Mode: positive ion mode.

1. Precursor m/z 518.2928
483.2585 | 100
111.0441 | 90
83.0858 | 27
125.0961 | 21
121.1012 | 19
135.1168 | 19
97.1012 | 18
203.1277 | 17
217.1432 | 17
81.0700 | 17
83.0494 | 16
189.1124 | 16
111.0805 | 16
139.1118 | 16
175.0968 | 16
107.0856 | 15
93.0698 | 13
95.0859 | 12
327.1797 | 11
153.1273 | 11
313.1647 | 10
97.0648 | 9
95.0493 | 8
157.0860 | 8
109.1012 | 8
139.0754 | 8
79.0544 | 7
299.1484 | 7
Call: Small ions: 157.0860 C8H13O3+, 153.1273 C10H17O+, 139.1118 C9H15O+, 139.0754 C8H11O2+, 135.1168 C10H15+, 111.0805 C7H11O+, 111.0441 C6H7O2+, 109.1012 C8H13+, 107.0856 C8H11+, 97.1012 C7H13+, 97.0648 C6H9O+, 95.0859 C7H11+, 95.0493 C6H7O+, 93.0698 C7H9+, 83.0858 C6H11+, 83.0494 C5H7O+, 81.0700 C6H9+, 79.0544 C6H7+. Elutes at 303 s.

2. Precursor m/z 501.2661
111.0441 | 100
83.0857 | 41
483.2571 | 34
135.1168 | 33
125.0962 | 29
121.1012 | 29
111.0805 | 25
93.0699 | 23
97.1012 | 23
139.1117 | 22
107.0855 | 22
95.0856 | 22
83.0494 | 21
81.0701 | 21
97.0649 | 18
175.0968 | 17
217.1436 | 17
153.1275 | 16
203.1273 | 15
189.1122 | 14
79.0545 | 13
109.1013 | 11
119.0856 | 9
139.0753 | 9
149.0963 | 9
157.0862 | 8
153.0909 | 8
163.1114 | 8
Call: Ranked ion formulas (unconfirmed): C29H41O5S+, score 0.11; C23H42NaO10+, score 0.10. Small ions: 163.1114 C11H15O+, 157.0862 C8H13O3+, 153.1275 C10H17O+, 153.0909 C9H13O2+, 149.0963 C10H13O+, 139.1117 C9H15O+, 135.1168 C10H15+, 119.0856 C9H11+, 111.0805 C7H11O+, 111.0441 C6H7O2+, 109.1013 C8H13+, 107.0855 C8H11+, 97.1012 C7H13+, 97.0649 C6H9O+, 95.0856 C7H11+, 93.0699 C7H9+, 83.0857 C6H11+, 83.0494 C5H7O+, 81.0701 C6H9+, 79.0545 C6H7+. Elutes at 304 s.

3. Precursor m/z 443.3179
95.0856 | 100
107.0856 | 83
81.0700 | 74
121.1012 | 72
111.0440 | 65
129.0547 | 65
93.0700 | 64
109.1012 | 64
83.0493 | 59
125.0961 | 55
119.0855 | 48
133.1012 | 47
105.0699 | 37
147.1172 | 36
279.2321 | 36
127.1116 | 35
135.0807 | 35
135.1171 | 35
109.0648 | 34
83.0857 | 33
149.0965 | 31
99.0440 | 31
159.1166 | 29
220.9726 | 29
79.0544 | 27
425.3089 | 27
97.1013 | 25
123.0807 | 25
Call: Ranked ion formulas (unconfirmed): C25H47O4S+, score 0.10. Small ions: 159.1166 C12H15+, 149.0965 C10H13O+, 147.1172 C11H15+, 135.1171 C10H15+, 133.1012 C10H13+, 129.0547 C6H9O3+, 127.1116 C8H15O+, 119.0855 C9H11+, 111.0440 C6H7O2+, 109.1012 C8H13+, 109.0648 C7H9O+, 107.0856 C8H11+, 105.0699 C8H9+, 99.0440 C5H7O2+, 97.1013 C7H13+, 95.0856 C7H11+, 93.0700 C7H9+, 83.0857 C6H11+, 83.0493 C5H7O+, 81.0700 C6H9+, 79.0544 C6H7+. Elutes at 304 s.

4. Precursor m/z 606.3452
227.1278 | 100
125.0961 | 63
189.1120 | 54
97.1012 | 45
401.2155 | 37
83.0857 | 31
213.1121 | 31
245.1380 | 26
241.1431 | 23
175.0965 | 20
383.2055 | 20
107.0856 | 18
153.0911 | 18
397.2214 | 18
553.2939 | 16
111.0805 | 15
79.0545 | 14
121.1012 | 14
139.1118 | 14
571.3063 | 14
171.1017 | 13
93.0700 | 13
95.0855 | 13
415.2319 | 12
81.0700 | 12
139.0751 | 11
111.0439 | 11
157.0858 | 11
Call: Small ions: 171.1017 C9H15O3+, 157.0858 C8H13O3+, 153.0911 C9H13O2+, 139.1118 C9H15O+, 111.0805 C7H11O+, 111.0439 C6H7O2+, 107.0856 C8H11+, 97.1012 C7H13+, 95.0855 C7H11+, 93.0700 C7H9+, 83.0857 C6H11+, 81.0700 C6H9+, 79.0545 C6H7+. Elutes at 304 s.

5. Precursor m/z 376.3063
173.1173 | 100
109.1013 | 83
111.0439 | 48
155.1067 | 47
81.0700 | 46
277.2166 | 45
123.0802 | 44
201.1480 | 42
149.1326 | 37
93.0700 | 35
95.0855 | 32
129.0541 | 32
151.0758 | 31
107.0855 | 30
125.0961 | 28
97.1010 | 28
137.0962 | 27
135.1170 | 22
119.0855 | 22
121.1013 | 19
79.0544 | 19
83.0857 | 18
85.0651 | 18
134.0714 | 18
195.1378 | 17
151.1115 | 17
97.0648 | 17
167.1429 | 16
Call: C20H42NO5+; most likely C20H38O5 as [M+NH4]+. No structure assigned. Elutes at 305 s.
Fragment ions: 79.0544 C6H7+; 81.0700 C6H9+; 83.0857 C6H11+; 85.0651 C5H9O+; 93.0700 C7H9+; 95.0855 C7H11+; 97.0648 C6H9O+; 97.1010 C7H13+; 107.0855 C8H11+; 109.1013 C8H13+; 111.0439 C6H7O2+; 119.0855 C9H11+; 129.0541 C6H9O3+; 135.1170 C10H15+; 137.0962 C9H13O+; 149.1326 C11H17+; 151.0758 C9H11O2+; 151.1115 C10H15O+; 155.1067 C9H15O2+; 167.1429 C11H19O+; 173.1173 C9H17O3+; 195.1378 C12H19O2+; 201.1480 C11H21O3+; 277.2166 C18H29O2+ (loss of C2H13NO3)

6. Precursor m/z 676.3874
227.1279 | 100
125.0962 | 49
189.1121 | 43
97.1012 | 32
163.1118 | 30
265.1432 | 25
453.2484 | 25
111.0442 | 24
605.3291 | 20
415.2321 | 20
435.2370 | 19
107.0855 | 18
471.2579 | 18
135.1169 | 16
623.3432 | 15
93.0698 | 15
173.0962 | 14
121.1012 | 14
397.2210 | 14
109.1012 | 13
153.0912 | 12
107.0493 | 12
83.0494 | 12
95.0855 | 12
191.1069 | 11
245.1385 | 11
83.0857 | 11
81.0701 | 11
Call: Small ions: 163.1118 C11H15O+, 153.0912 C9H13O2+, 135.1169 C10H15+, 111.0442 C6H7O2+, 109.1012 C8H13+, 107.0855 C8H11+, 107.0493 C7H7O+, 97.1012 C7H13+, 95.0855 C7H11+, 93.0698 C7H9+, 83.0857 C6H11+, 83.0494 C5H7O+, 81.0701 C6H9+. Elutes at 305 s.

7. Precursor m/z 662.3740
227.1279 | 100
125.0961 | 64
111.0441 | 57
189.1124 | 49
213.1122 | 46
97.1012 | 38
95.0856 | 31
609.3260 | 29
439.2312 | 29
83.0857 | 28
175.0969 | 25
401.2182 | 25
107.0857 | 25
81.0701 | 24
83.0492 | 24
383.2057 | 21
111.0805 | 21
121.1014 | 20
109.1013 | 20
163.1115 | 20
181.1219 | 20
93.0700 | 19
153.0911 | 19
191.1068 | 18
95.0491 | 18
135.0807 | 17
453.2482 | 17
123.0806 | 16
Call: Tentative composition C32H56NO13+. This scan alone may not settle the call. Elutes at 306 s.
Fragment ions: 81.0701 C6H9+; 83.0492 C5H7O+; 83.0857 C6H11+; 93.0700 C7H9+; 95.0491 C6H7O+; 95.0856 C7H11+; 97.1012 C7H13+; 107.0857 C8H11+; 109.1013 C8H13+; 111.0441 C6H7O2+; 111.0805 C7H11O+; 153.0911 C9H13O2+; 163.1115 C11H15O+; 175.0969 C8H15O4+; 181.1219 C11H17O2+; 189.1124 C9H17O4+; 191.1068 C12H15O2+; 213.1122 C11H17O4+; 227.1279 C12H19O4+; 383.2057 C20H31O7+; 401.2182 C20H33O8+; 439.2312 C23H35O8+; 453.2482 C24H37O8+; 609.3260 C32H49O11+ (loss of 2 H2O + NH3)

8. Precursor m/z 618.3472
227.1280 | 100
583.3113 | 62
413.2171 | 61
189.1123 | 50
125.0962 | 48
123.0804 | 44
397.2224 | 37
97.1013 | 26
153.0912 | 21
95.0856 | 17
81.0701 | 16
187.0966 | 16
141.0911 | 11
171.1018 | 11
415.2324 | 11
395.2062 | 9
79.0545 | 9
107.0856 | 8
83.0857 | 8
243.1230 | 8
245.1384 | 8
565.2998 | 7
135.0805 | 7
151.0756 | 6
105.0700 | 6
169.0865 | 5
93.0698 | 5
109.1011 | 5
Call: Ranked ion formulas (unconfirmed): C30H52NO12+, score 0.23. Small ions: 171.1018 C9H15O3+, 153.0912 C9H13O2+, 151.0756 C9H11O2+, 141.0911 C8H13O2+, 109.1011 C8H13+, 107.0856 C8H11+, 105.0700 C8H9+, 97.1013 C7H13+, 95.0856 C7H11+, 93.0698 C7H9+, 83.0857 C6H11+, 81.0701 C6H9+, 79.0545 C6H7+. Elutes at 306 s.

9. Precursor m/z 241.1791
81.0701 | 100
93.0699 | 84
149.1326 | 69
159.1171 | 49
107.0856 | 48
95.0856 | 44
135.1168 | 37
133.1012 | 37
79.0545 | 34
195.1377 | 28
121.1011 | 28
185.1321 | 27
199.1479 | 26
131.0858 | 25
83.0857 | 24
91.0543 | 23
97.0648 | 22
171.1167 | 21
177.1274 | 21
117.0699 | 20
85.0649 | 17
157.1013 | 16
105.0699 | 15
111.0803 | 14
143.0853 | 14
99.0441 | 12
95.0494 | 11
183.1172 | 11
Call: A weak lead: FA 12:2;O ethyl ester, C14H24O3, [M+H]+. Elutes at 307 s.
Fragment ions: 79.0545 C6H7+; 81.0701 C6H9+; 83.0857 C6H11+; 85.0649 C5H9O+; 91.0543 C7H7+; 93.0699 C7H9+; 95.0494 C6H7O+; 95.0856 C7H11+; 97.0648 C6H9O+; 99.0441 C5H7O2+; 105.0699 C8H9+; 107.0856 C8H11+; 111.0803 C7H11O+; 117.0699 C9H9+; 131.0858 C10H11+; 135.1168 C10H15+; 143.0853 C11H11+ (loss of C3H14O3); 149.1326 C11H17+ (loss of C3H8O3); 157.1013 C12H13+ (loss of C2H12O3); 159.1171 C12H15+ (loss of C2H10O3); 171.1167 C13H15+ (loss of CH10O3); 177.1274 C12H17O+ (loss of C2H8O2); 195.1377 C12H19O2+ (loss of C2H6O)

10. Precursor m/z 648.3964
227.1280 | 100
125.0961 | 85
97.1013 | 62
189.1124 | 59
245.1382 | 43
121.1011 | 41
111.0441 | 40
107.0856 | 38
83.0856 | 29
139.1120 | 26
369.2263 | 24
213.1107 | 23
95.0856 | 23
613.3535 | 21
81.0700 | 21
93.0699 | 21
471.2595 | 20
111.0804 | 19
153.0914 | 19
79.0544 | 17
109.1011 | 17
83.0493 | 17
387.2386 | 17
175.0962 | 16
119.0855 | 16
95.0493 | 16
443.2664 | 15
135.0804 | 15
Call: C32H58NO12+; most likely C32H54O12 as [M+NH4]+. No structure assigned. Elutes at 307 s.
Fragment ions: 79.0544 C6H7+; 81.0700 C6H9+; 83.0493 C5H7O+; 83.0856 C6H11+; 93.0699 C7H9+; 95.0493 C6H7O+; 95.0856 C7H11+; 97.1013 C7H13+; 107.0856 C8H11+; 109.1011 C8H13+; 111.0441 C6H7O2+; 111.0804 C7H11O+; 119.0855 C9H11+; 139.1120 C9H15O+; 153.0914 C9H13O2+; 175.0962 C8H15O4+; 189.1124 C9H17O4+; 227.1280 C12H19O4+; 245.1382 C12H21O5+; 369.2263 C20H33O6+; 387.2386 C20H35O7+; 471.2595 C24H39O9+

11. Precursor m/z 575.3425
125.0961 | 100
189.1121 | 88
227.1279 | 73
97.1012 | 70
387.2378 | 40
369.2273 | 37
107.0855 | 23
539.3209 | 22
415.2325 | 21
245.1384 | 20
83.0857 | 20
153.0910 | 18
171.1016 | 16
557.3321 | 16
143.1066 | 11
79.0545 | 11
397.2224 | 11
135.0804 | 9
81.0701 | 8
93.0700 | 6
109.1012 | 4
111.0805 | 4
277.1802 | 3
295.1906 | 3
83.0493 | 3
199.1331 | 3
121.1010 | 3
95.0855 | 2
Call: Tentative composition C29H51O11+. Elutes at 308 s.
Fragment ions: 79.0545 C6H7+; 81.0701 C6H9+; 83.0857 C6H11+; 93.0700 C7H9+; 97.1012 C7H13+; 107.0855 C8H11+; 109.1012 C8H13+; 143.1066 C8H15O2+; 153.0910 C9H13O2+; 171.1016 C9H15O3+; 189.1121 C9H17O4+; 227.1279 C12H19O4+; 245.1384 C12H21O5+; 369.2273 C20H33O6+; 387.2378 C20H35O7+; 397.2224 C21H33O7+; 415.2325 C21H35O8+; 539.3209 C29H47O9+ (loss of 2 H2O); 557.3321 C29H49O10+ (loss of H2O)

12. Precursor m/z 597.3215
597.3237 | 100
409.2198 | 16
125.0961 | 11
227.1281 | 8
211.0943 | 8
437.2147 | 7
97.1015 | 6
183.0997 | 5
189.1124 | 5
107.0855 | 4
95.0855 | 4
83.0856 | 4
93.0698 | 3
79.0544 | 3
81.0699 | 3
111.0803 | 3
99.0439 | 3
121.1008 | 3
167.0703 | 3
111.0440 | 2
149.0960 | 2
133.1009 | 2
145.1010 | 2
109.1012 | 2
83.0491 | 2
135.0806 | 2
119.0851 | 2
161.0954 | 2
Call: Small ions: 167.0703 C9H11O3+, 149.0960 C10H13O+, 145.1010 C11H13+, 133.1009 C10H13+, 119.0851 C9H11+, 111.0803 C7H11O+, 111.0440 C6H7O2+, 109.1012 C8H13+, 107.0855 C8H11+, 99.0439 C5H7O2+, 97.1015 C7H13+, 95.0855 C7H11+, 93.0698 C7H9+, 83.0856 C6H11+, 83.0491 C5H7O+, 81.0699 C6H9+, 79.0544 C6H7+. Elutes at 308 s.

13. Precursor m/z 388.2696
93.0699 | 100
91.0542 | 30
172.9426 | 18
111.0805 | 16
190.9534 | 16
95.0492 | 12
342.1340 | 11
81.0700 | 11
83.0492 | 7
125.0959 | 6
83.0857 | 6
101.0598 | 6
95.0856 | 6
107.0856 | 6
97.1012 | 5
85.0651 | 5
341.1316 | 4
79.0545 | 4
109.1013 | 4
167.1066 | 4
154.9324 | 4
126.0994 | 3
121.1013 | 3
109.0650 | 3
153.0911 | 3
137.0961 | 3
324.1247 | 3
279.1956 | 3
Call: C20H38NO6+; most likely C20H34O6 as [M+NH4]+. No structure assigned. Elutes at 308 s.
Fragment ions: 79.0545 C6H7+; 81.0700 C6H9+; 83.0492 C5H7O+; 83.0857 C6H11+; 85.0651 C5H9O+; 91.0542 C7H7+; 93.0699 C7H9+; 95.0492 C6H7O+; 95.0856 C7H11+; 97.1012 C7H13+; 101.0598 C5H9O2+; 107.0856 C8H11+; 111.0805 C7H11O+

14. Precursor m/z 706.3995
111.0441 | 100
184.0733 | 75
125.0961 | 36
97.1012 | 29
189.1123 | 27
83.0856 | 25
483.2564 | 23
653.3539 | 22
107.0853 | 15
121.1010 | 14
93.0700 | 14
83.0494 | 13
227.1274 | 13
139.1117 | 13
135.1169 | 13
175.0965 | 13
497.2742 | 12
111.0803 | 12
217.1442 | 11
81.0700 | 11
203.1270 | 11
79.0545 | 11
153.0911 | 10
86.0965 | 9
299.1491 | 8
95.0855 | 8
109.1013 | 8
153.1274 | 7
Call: Small ions: 153.1274 C10H17O+, 153.0911 C9H13O2+, 139.1117 C9H15O+, 135.1169 C10H15+, 111.0803 C7H11O+, 111.0441 C6H7O2+, 109.1013 C8H13+, 107.0853 C8H11+, 97.1012 C7H13+, 95.0855 C7H11+, 93.0700 C7H9+, 86.0965 C5H12N+, 83.0856 C6H11+, 83.0494 C5H7O+, 81.0700 C6H9+, 79.0545 C6H7+. Elutes at 310 s.

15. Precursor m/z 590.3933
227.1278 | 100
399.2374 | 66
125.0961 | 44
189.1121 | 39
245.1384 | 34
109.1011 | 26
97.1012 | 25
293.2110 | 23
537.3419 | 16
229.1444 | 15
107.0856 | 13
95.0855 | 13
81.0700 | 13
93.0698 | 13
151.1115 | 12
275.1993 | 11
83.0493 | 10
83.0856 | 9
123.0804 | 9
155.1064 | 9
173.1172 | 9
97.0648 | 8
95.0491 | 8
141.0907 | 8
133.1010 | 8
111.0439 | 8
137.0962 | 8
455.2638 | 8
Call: Small ions: 173.1172 C9H17O3+, 155.1064 C9H15O2+, 151.1115 C10H15O+, 141.0907 C8H13O2+, 137.0962 C9H13O+, 133.1010 C10H13+, 111.0439 C6H7O2+, 109.1011 C8H13+, 107.0856 C8H11+, 97.1012 C7H13+, 97.0648 C6H9O+, 95.0855 C7H11+, 95.0491 C6H7O+, 93.0698 C7H9+, 83.0856 C6H11+, 83.0493 C5H7O+, 81.0700 C6H9+. Elutes at 310 s.

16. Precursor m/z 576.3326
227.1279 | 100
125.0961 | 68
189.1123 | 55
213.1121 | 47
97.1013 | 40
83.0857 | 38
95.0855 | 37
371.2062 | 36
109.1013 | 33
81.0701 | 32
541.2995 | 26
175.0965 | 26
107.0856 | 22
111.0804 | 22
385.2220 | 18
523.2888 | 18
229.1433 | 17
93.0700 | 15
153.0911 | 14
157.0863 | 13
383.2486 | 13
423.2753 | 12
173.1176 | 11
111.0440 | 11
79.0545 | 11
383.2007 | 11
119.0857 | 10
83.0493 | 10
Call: Small ions: 173.1176 C9H17O3+, 157.0863 C8H13O3+, 153.0911 C9H13O2+, 119.0857 C9H11+, 111.0804 C7H11O+, 111.0440 C6H7O2+, 109.1013 C8H13+, 107.0856 C8H11+, 97.1013 C7H13+, 95.0855 C7H11+, 93.0700 C7H9+, 83.0857 C6H11+, 83.0493 C5H7O+, 81.0701 C6H9+, 79.0545 C6H7+. Elutes at 310 s.

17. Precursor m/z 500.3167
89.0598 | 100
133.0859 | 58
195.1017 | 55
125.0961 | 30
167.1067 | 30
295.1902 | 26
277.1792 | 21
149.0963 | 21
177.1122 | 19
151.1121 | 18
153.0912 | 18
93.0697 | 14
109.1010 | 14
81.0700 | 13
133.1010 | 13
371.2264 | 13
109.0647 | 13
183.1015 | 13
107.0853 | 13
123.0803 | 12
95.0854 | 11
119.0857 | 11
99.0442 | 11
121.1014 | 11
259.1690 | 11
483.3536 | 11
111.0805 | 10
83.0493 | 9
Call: Small ions: 167.1067 C10H15O2+, 153.0912 C9H13O2+, 151.1121 C10H15O+, 149.0963 C10H13O+, 133.1010 C10H13+, 133.0859 C6H13O3+, 119.0857 C9H11+, 111.0805 C7H11O+, 109.1010 C8H13+, 109.0647 C7H9O+, 107.0853 C8H11+, 99.0442 C5H7O2+, 95.0854 C7H11+, 93.0697 C7H9+, 89.0598 C4H9O2+, 83.0493 C5H7O+, 81.0700 C6H9+. Elutes at 310 s.

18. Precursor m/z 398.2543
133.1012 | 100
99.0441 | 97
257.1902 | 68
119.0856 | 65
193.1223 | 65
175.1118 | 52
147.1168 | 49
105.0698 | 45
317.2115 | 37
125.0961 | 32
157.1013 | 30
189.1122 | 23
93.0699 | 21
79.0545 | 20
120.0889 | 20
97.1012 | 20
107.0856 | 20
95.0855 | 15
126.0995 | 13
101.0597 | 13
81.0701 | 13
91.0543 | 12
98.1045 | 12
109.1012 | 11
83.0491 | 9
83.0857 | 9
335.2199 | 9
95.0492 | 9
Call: Tentative composition C21H36NO6+. Elutes at 311 s.
Fragment ions: 79.0545 C6H7+; 81.0701 C6H9+; 83.0491 C5H7O+; 83.0857 C6H11+; 91.0543 C7H7+; 93.0699 C7H9+; 95.0492 C6H7O+; 95.0855 C7H11+; 97.1012 C7H13+; 99.0441 C5H7O2+; 101.0597 C5H9O2+; 105.0698 C8H9+; 107.0856 C8H11+; 109.1012 C8H13+; 119.0856 C9H11+; 133.1012 C10H13+; 147.1168 C11H15+; 157.1013 C12H13+; 175.1118 C12H15O+; 189.1122 C9H17O4+; 193.1223 C12H17O2+; 257.1902 C18H25O+; 317.2115 C20H29O3+ (loss of CH7NO3)

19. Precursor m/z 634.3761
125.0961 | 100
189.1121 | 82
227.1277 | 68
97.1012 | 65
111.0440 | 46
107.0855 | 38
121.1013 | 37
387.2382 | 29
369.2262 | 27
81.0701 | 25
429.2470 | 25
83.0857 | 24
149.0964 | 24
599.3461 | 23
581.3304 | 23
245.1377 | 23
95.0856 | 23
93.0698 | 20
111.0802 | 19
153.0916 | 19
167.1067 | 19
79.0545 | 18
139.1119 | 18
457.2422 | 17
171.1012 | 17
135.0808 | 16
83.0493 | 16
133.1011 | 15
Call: Small ions: 171.1012 C9H15O3+, 167.1067 C10H15O2+, 149.0964 C10H13O+, 139.1119 C9H15O+, 133.1011 C10H13+, 111.0802 C7H11O+, 111.0440 C6H7O2+, 107.0855 C8H11+, 97.1012 C7H13+, 95.0856 C7H11+, 93.0698 C7H9+, 83.0857 C6H11+, 83.0493 C5H7O+, 81.0701 C6H9+, 79.0545 C6H7+. Elutes at 312 s.

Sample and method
Study organism: Homo sapiens
Instrument: Q Exactive
Setting: house
Material: surface swab
Extract: ethanol
Data set: Homechem LCMS data
